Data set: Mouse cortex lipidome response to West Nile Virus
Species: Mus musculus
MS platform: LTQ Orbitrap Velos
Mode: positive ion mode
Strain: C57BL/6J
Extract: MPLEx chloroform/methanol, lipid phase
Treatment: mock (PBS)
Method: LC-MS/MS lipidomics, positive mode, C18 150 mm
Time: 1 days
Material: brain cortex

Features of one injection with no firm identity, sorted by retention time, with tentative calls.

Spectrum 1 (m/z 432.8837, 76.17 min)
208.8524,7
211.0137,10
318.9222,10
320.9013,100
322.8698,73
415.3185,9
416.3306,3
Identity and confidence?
Likely inorganic or metal-containing ion.

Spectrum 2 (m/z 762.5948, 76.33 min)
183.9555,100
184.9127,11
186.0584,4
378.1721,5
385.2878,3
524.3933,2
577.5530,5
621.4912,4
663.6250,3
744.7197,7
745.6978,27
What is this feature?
Ion formula probably C42H85NO8P+. This scan alone may not settle the call.

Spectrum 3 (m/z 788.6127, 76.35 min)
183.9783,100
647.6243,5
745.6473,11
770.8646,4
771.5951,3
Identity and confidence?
A weak lead: PC 36:1, C44H86NO8P, [M+H]+.

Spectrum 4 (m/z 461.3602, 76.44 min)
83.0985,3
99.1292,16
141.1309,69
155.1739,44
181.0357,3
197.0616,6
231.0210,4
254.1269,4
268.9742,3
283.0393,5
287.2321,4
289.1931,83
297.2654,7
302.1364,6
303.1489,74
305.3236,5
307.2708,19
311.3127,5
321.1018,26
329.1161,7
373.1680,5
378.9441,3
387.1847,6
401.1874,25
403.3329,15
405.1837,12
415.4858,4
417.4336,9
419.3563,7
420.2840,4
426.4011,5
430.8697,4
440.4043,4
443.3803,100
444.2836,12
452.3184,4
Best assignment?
Ion formula probably C29H49O4+. This scan alone may not settle the call. Some main peaks are unassigned, so the spectrum may be mixed.

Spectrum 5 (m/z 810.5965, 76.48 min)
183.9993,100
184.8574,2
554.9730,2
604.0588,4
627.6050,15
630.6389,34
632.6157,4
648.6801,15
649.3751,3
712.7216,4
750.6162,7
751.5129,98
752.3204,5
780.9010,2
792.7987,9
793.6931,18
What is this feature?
A weak lead: PC 38:4, C46H85NO8P, [M]+.

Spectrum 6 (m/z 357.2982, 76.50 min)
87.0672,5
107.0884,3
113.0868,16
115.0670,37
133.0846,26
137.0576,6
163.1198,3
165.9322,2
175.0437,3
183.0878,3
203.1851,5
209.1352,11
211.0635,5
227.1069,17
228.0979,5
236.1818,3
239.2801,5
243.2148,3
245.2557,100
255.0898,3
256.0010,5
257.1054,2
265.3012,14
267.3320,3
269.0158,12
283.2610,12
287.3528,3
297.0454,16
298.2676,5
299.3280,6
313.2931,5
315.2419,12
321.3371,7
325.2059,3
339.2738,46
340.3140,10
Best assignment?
Ion formula probably C21H41O4+. This scan alone may not settle the call. Some main peaks are unassigned, so the spectrum may be mixed.

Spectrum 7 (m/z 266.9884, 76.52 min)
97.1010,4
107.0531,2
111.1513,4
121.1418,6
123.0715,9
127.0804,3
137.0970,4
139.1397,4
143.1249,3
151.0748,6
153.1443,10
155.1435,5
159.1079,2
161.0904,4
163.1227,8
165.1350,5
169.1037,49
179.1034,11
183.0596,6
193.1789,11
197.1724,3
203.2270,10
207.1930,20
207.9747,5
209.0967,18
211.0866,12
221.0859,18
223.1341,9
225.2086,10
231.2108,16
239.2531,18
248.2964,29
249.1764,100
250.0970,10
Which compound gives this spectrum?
Likely inorganic or metal-containing ion. This scan alone may not settle the call.

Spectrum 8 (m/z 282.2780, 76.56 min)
95.0855,11 (C7H11+)
97.0648,4 (C6H9O+)
97.1012,16 (C7H13+)
100.0756,7 (C5H10NO+)
107.0855,4 (C8H11+)
109.1011,9 (C8H13+)
111.0804,5 (C7H11O+)
111.1168,12 (C8H15+)
114.0913,13 (C6H12NO+)
121.1011,9 (C9H13+)
123.1167,6 (C9H15+)
125.0960,6 (C8H13O+)
125.1324,4 (C9H17+)
128.1068,10 (C7H14NO+)
135.1167,14 (C10H15+)
137.1323,4 (C10H17+)
139.1116,6 (C9H15O+)
142.1224,7 (C8H16NO+)
149.1324,13 (C11H17+)
151.1481,3 (C11H19+)
153.1273,4 (C10H17O+)
156.1381,5 (C9H18NO+)
163.1479,8
165.1636,3 (C12H21+)
167.1429,3 (C11H19O+)
170.1538,4 (C10H20NO+)
177.1636,5
181.1582,2 (C12H21O+)
184.1693,4 (C11H22NO+)
191.1793,5
198.1850,4 (C12H24NO+)
212.2005,3 (C13H26NO+)
226.2162,4 (C14H28NO+)
247.2418,39 (C18H31+)
265.2523,33 (C18H33O+)
282.2789,100 (precursor)
Annotation?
A weak lead: FA 18:1 amide, C18H35NO, [M+H]+.

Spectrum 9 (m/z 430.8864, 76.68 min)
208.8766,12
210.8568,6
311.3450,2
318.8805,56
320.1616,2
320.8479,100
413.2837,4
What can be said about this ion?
Likely inorganic or metal-containing ion.

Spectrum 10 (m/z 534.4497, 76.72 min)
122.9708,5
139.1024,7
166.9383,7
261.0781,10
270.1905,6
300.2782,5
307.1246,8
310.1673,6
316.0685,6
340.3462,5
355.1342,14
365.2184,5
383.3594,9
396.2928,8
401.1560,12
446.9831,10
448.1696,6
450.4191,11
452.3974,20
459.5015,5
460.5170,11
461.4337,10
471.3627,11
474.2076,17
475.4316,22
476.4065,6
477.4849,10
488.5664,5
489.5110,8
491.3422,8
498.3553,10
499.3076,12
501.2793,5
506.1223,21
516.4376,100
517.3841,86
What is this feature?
Ion formula probably C33H60NO4+.

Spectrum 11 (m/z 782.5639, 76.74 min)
183.9824,22
577.5422,2
599.4919,19
602.6759,6
620.6586,2
723.4935,100 (C39H73NaO8P+)
764.9050,2
Annotation?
Probably PC 34:1, C42H82NO8P, as [M+Na]+.

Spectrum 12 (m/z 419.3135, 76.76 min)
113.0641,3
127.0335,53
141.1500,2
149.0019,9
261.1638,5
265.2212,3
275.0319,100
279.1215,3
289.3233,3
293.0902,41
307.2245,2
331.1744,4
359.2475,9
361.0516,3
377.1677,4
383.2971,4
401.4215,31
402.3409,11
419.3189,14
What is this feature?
The ion is C26H43O4+. This scan alone may not settle the call. Some main peaks are unassigned, so the spectrum may be mixed.

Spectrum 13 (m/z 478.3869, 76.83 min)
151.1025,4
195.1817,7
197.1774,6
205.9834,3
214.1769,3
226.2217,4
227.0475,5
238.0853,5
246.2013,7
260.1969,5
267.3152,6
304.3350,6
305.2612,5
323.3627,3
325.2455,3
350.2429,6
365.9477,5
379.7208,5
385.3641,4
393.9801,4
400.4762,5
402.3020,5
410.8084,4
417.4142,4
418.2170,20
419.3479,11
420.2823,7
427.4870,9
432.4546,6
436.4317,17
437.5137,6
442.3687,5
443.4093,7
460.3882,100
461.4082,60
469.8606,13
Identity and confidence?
Ion formula probably C29H52NO4+. This scan alone may not settle the call. Some main peaks are unassigned, so the spectrum may be mixed.

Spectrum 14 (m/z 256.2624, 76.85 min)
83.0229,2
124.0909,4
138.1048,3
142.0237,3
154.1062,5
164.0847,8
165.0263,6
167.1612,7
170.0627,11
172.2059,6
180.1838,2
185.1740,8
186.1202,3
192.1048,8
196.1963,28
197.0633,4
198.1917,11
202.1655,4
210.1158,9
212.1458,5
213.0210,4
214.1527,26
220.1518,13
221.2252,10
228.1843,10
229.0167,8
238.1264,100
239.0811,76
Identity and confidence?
Ion formula probably C16H34NO+. Some main peaks are unassigned, so the spectrum may be mixed.

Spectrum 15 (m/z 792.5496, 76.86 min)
91.0540,11 (C7H7+)
93.0697,7 (C7H9+)
93.9148,5
95.0852,11 (C7H11+)
105.0702,7 (C8H9+)
116.9655,5
119.0851,11 (C9H11+)
131.0851,8 (C10H11+)
133.1017,5 (C10H13+)
151.0173,5
184.0730,28 (C5H15NO4P+)
231.8103,5
246.0122,6
264.2677,47 (C18H34N+)
267.2686,8 (C18H35O+)
285.1620,5
335.8225,5
341.3033,10 (C21H41O3+)
354.9708,4
418.9699,5
615.6097,6 (C42H79O2+)
651.5310,100
711.1259,6
731.6702,5
738.6002,5
What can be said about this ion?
The ion is C45H79NO8P+. Class: Glycerophospholipids.

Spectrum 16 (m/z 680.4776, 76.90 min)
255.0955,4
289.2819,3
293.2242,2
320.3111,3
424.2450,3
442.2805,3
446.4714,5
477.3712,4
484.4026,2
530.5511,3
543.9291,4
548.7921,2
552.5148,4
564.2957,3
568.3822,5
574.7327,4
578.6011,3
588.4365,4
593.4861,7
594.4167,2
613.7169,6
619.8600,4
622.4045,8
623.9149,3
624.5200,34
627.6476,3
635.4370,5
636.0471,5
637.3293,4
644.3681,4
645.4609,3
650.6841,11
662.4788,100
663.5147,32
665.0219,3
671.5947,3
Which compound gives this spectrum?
Ion formula probably C42H67NO4P+. Another ion of the same compound would help confirm this. Some main peaks are unassigned, so the spectrum may be mixed.
